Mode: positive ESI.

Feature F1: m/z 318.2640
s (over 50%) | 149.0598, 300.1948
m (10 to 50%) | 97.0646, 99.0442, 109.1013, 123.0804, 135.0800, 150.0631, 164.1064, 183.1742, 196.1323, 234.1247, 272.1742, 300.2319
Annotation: Fragments with one fitting formula: 109.1013 C8H13+. Retention 9.8 min.

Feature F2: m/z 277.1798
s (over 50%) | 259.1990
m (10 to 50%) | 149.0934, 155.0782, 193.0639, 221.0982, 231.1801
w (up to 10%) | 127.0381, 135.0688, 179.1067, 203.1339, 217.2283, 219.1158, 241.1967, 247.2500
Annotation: Ion formula C17H25O3+; adduct and structure open. A better scan would help confirm this. Some main peaks are unassigned, so the spectrum may be mixed. Retention 9.9 min.

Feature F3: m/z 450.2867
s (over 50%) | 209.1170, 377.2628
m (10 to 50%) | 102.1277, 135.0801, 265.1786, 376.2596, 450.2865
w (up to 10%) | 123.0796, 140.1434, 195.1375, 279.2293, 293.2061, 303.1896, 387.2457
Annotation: Fragments with one fitting formula: 140.1434 C9H18N+, 102.1277 C6H16N+. Retention 9.9 min.

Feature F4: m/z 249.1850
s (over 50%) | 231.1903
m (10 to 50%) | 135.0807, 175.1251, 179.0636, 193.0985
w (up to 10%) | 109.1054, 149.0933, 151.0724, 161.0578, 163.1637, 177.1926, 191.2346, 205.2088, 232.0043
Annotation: Ion formula C16H25O2+; adduct and structure open. A better scan would help confirm this. Some main peaks are unassigned, so the spectrum may be mixed. Retention 10.0 min.

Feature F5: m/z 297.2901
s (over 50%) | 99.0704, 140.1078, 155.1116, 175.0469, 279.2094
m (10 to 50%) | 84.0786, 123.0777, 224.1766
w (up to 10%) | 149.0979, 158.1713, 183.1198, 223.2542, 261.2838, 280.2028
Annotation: Ion formula C18H37N2O+; adduct and structure open. A better scan would help confirm this. Some main peaks are unassigned, so the spectrum may be mixed. Retention 10.0 min.

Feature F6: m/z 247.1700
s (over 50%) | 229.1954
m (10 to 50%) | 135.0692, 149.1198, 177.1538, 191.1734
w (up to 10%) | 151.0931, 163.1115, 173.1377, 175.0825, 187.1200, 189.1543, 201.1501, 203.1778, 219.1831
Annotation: Ion formula C16H23O2+; adduct and structure open. A better scan would help confirm this. Some main peaks are unassigned, so the spectrum may be mixed. Retention 10.0 min.

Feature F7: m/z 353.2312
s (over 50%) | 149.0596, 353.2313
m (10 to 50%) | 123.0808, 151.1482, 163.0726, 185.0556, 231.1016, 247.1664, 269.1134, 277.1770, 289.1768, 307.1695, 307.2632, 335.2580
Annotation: Best ion formula, uncertain: C20H33O5+. This spectrum alone may not be enough to confirm it. Some main peaks are unassigned, so the spectrum may be mixed. Retention 10.1 min.

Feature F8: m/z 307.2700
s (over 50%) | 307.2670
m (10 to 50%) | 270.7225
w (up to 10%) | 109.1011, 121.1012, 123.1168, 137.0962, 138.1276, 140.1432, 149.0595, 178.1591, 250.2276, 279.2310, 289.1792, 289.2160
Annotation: Fragments with one fitting formula: 140.1432 C9H18N+. Retention 10.1 min.

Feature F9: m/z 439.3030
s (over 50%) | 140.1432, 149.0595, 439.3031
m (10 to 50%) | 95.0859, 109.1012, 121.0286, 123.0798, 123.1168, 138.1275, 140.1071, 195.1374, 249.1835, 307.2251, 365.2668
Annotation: Fragments with one fitting formula: 140.1432 C9H18N+, 138.1275 C9H16N+, 123.1168 C9H15+, 109.1012 C8H13+, 95.0859 C7H11+. Retention 10.2 min.

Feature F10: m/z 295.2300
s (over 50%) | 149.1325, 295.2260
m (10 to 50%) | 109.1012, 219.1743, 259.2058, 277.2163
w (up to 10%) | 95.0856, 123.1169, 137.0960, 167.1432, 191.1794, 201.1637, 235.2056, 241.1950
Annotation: Fragments with one fitting formula: 95.0856 C7H11+. Retention 10.3 min.

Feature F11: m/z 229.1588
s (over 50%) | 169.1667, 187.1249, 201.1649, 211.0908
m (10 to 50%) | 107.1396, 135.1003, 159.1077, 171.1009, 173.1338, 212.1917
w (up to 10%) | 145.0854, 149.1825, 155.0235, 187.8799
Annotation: Ion formula C16H21O+; adduct and structure open. A better scan would help confirm this. Some main peaks are unassigned, so the spectrum may be mixed. Retention 10.4 min.

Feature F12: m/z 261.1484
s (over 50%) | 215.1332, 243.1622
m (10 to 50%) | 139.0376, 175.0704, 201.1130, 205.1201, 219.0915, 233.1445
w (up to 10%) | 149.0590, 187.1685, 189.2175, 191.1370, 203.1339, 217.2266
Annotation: Ion formula C16H21O3+; adduct and structure open. A better scan would help confirm this. Some main peaks are unassigned, so the spectrum may be mixed. Retention 10.7 min.

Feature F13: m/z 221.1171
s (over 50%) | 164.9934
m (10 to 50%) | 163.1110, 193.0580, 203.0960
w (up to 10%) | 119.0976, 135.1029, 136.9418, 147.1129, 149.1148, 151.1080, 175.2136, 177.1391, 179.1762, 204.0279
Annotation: Ion formula C13H17O3+; adduct and structure open. A better scan would help confirm this. Some main peaks are unassigned, so the spectrum may be mixed. Retention 10.7 min.

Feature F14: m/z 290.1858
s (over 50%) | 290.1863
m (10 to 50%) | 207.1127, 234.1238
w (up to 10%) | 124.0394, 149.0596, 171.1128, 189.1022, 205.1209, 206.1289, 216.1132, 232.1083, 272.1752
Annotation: C16H24N3O2+; most likely C16H23N3O2 as [M+H]+. No structure assigned. Retention 10.8 min.
Peak formulas, by exact mass: 124.0394 C6H6NO2+; 149.0596 C9H9O2+; 171.1128 C8H15N2O2+; 189.1022 C11H13N2O+; 206.1289 C11H16N3O+ (C5H8O lost); 207.1127 C11H15N2O2+ (C5H9N lost); 216.1132 C12H14N3O+ (C4H10O lost); 232.1083 C12H14N3O2+ (C4H10 lost); 234.1238 C12H16N3O2+ (C4H8 lost); 272.1752 C16H22N3O+ (H2O lost); 290.1863 C16H24N3O2+ precursor

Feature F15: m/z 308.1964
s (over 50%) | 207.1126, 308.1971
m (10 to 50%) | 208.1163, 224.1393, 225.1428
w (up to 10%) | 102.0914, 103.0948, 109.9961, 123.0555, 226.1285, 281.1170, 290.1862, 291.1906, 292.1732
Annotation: C16H26N3O3+; most likely C16H25N3O3 as [M+H]+. No structure assigned. A better scan would help confirm this. Retention 10.8 min.
Peak formulas, by exact mass: 102.0914 C5H12NO+; 207.1126 C11H15N2O2+; 224.1393 C11H18N3O2+ (C5H8O lost); 290.1862 C16H24N3O2+ (H2O lost); 308.1971 C16H26N3O3+ precursor

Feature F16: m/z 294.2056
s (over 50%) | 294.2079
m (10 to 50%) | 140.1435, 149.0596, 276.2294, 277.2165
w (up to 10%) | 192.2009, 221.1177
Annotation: Best ion formula, uncertain: C17H28NO3+. Retention 10.8 min.
Peak formulas, by exact mass: 140.1435 C9H18N+; 149.0596 C9H9O2+; 221.1177 C13H17O3+ (C4H11N lost); 294.2079 C17H28NO3+ precursor

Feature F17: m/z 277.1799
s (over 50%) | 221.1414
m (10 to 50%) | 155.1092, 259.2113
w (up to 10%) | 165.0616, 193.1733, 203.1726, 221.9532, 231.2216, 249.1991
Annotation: Ion formula C17H25O3+; adduct and structure open. A better scan would help confirm this. Some main peaks are unassigned, so the spectrum may be mixed. Retention 10.9 min.

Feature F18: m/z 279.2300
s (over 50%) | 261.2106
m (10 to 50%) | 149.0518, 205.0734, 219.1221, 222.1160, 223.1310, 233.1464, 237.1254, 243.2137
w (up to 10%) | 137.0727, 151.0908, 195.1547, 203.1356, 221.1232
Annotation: Ion formula C18H31O2+; adduct and structure open. A better scan would help confirm this. Some main peaks are unassigned, so the spectrum may be mixed. Retention 10.9 min.

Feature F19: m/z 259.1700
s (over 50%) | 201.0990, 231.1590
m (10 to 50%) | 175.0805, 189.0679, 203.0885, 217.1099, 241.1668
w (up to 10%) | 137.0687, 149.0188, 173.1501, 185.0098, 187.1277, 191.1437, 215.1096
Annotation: Ion formula C17H23O2+; adduct and structure open. A better scan would help confirm this. Some main peaks are unassigned, so the spectrum may be mixed. Retention 11.0 min.

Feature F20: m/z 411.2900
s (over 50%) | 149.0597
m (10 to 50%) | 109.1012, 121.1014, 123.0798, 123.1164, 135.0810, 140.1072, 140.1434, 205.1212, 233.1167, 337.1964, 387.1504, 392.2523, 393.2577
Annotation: Fragments with one fitting formula: 140.1434 C9H18N+, 135.0810 C9H11O+, 123.1164 C9H15+, 121.1014 C9H13+, 109.1012 C8H13+. Retention 11.1 min.

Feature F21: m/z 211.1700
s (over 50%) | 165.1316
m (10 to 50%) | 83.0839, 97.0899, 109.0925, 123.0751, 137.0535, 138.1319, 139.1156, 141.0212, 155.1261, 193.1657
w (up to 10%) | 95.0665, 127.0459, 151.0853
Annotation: Best ion formula, uncertain: C13H23O2+. A better scan would help confirm this. Some main peaks are unassigned, so the spectrum may be mixed. Retention 11.1 min.

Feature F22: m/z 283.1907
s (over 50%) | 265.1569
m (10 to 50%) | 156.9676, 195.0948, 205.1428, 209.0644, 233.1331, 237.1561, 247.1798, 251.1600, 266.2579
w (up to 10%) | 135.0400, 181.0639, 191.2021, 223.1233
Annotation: Best ion formula, uncertain: C16H27O4+. A better scan would help confirm this. Some main peaks are unassigned, so the spectrum may be mixed. Retention 11.1 min.

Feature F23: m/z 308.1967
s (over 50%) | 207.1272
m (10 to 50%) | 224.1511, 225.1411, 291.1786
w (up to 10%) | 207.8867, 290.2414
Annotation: Ion formula C16H26N3O3+; adduct and structure open. A better scan would help confirm this. Retention 11.1 min.

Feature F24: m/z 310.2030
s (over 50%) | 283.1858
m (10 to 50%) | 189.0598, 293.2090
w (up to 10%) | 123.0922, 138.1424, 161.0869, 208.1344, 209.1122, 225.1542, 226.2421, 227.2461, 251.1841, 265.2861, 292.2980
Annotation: Best ion formula, uncertain: C17H28NO4+. A better scan would help confirm this. Some main peaks are unassigned, so the spectrum may be mixed. Retention 11.3 min.

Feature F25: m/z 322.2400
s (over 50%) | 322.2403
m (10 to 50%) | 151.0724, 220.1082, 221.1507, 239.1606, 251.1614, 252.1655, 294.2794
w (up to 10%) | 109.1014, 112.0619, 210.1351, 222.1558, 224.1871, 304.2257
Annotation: Fragments with one fitting formula: 109.1014 C8H13+. Retention 11.3 min.

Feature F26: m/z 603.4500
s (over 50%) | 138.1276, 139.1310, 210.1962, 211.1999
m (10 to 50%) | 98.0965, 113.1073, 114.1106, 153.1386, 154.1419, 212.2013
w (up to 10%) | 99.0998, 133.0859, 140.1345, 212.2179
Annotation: Fragments with one fitting formula: 153.1386 C9H17N2+, 138.1276 C9H16N+, 113.1073 C6H13N2+, 98.0965 C6H12N+. Retention 11.3 min.

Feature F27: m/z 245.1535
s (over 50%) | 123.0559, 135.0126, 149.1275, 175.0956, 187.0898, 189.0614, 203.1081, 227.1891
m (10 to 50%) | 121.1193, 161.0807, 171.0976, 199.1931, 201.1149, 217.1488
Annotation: Ion formula C16H21O2+; adduct and structure open. A better scan would help confirm this. Some main peaks are unassigned, so the spectrum may be mixed. Retention 11.4 min.

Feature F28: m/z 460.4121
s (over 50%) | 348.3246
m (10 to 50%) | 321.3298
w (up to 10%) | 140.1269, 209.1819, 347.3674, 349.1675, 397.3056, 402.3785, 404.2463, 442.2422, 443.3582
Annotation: Candidate ion formulas, none certain: C30H54NO2+ 0.31. Retention 11.5 min.

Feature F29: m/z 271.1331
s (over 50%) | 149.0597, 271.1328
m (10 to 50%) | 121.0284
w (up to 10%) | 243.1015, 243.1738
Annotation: Likely bis(4-ethoxyphenyl)methanone, CCOc1ccc(C(=O)c2ccc(OCC)cc2)cc1 (C17H18O3, [M+H]+). Likely class: Benzene and substituted derivatives. Retention 11.5 min.
Candidates for C17H18O3 [M+H]+, with the chance of each: bis(4-ethoxyphenyl)methanone, CCOc1ccc(C(=O)c2ccc(OCC)cc2)cc1, p=0.75; bis(3-ethyl-4-hydroxyphenyl)methanone, CCc1cc(C(=O)c2ccc(O)c(CC)c2)ccc1O, p=0.03; not listed, p=0.22
Peak formulas, by exact mass: 121.0284 C7H5O2+; 149.0597 C9H9O2+ (piece *C(=O)c1ccc(OCC)cc1); 243.1015 C15H15O3+ (C2H4 lost); 271.1328 C17H19O3+ precursor

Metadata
Sample origin: Homo sapiens
MS platform: LTQ Orbitrap Velos
Time: 0 h
Treatment: mock infection
Material: primary human airway epithelial cells
Method: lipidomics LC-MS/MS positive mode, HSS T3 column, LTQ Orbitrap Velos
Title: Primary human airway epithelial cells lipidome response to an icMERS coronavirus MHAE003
